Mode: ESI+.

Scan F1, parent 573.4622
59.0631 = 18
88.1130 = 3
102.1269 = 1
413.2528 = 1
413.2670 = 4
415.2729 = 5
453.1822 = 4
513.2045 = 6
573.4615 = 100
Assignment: Small ions: 102.1269 C6H16N+, 88.1130 C5H14N+. No formula scored well. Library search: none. Retention time: 877 s.

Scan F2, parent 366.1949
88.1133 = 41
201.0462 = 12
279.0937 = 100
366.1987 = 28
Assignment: Small ions: 88.1133 C5H14N+. Ranked ion formulas (unconfirmed): C25H24N3+ (score 0.22, explains 78%). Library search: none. Retention time: 905 s.

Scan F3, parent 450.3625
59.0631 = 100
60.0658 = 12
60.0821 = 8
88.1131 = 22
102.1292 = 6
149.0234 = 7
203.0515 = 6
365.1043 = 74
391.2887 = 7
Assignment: Small ions: 102.1292 C6H16N+, 88.1131 C5H14N+, 60.0821 C3H10N+. No formula scored well. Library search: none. Retention time: 917 s.

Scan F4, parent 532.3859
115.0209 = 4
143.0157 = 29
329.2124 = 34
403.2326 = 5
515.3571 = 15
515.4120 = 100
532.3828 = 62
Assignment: Precursor loses NH3 to 515.3571. Ion formula probably C28H54NO8+. Much of the strong signal is not assigned to this ion. Retention time: 1029 s.

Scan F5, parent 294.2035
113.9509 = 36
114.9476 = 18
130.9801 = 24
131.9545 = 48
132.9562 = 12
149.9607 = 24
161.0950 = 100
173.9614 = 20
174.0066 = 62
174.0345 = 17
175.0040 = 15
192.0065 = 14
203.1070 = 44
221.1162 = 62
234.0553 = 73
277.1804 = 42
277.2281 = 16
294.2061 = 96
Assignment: Ion formula probably C17H28NO3+. Much of the strong signal is not assigned to this ion. Retention time: 1110 s.

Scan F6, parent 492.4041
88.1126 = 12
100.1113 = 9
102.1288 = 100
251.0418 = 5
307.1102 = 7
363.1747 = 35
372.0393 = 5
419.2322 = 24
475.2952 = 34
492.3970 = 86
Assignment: Small ions: 102.1288 C6H16N+, 100.1113 C6H14N+, 88.1126 C5H14N+. No formula scored well. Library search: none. Retention time: 1132 s.

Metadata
Species: Rattus norvegicus
Study design: Plasma metabolomics of rats selected for high or low response to training (HRT, LRT) or high or low intrinsic running capacity (HCR, LCR). Aged rats were trained or left untrained, and young, mature and old animals were compared.
Material: lipid standards
Method: RP LC-QTOF
Study: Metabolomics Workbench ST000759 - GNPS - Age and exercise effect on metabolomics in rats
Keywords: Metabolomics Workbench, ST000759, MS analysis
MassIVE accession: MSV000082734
